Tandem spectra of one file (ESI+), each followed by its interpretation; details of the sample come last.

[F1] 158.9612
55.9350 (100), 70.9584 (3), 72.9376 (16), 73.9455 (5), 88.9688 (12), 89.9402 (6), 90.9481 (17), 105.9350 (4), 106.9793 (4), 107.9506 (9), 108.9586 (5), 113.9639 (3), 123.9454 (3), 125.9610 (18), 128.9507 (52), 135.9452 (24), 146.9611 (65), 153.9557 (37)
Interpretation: Likely inorganic or metal-containing ion. Elutes at 517 s.

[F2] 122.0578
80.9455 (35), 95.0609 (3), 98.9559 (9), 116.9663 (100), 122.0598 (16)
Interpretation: Likely inorganic or metal-containing ion. Elutes at 518 s.

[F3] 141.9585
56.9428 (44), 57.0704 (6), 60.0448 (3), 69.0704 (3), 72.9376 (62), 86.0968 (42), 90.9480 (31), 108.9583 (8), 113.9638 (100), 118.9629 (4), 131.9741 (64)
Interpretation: Likely inorganic or metal-containing ion. Elutes at 519 s.

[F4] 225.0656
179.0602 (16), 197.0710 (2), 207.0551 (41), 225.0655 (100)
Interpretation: [M+H]+ of C13H8N2O2, probably phenazine-1-carboxylic acid, O=C(O)c1cccc2nc3ccccc3nc12. Class: Diazanaphthalenes. Elutes at 519 s.
Annotated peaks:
225.0655 = precursor
207.0551 = C13H7N2O+ (loss of H2O)
197.0710 = C12H9N2O+ (loss of CO)
179.0602 = C12H7N2+ (loss of CH2O2)
Structure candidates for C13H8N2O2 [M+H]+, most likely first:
phenazine-1-carboxylic acid, O=C(O)c1cccc2nc3ccccc3nc12: 90%
something else: 10%

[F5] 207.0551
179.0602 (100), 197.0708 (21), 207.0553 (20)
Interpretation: C13H7N2O+; most likely C13H6N2O as [M+H]+. No structure assigned. Elutes at 520 s.
Annotated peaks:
207.0553 = precursor
179.0602 = C12H7N2+ (loss of CO)
Structure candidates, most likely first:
phenazine-1-carboxylic acid, O=C(O)c1cccc2nc3ccccc3nc12 as [M+H-H2O]+: 12%
3-(diisocyanomethylidene)-2-methylideneinden-1-one, [C-]#[N+]C([N+]#[C-])=C1C(=C)C(=O)c2ccccc21 as [M+H]+: 5%
something else: 83%

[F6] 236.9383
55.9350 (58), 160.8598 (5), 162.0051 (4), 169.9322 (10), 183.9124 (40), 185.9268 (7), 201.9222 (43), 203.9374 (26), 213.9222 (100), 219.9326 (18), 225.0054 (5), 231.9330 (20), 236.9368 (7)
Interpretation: Likely inorganic or metal-containing ion. Elutes at 521 s.

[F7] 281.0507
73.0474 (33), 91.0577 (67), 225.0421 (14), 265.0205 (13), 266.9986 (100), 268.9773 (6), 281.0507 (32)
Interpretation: Likely siloxane background ion. Elutes at 521 s.

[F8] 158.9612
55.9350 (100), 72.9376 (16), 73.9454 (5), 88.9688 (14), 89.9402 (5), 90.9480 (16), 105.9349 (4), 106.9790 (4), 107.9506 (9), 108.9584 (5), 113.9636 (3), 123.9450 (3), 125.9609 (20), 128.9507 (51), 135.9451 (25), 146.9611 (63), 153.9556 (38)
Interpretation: Likely inorganic or metal-containing ion. Elutes at 522 s.

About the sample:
Listed for the study as a whole: Pseudomonas fluorescens CHA0, Pseudomonas donghuensis, Pseudomonas chlororaphis
MS platform: Q Exactive HF
Preparation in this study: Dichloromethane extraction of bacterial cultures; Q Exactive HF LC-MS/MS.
Extract: dichloromethane
Title: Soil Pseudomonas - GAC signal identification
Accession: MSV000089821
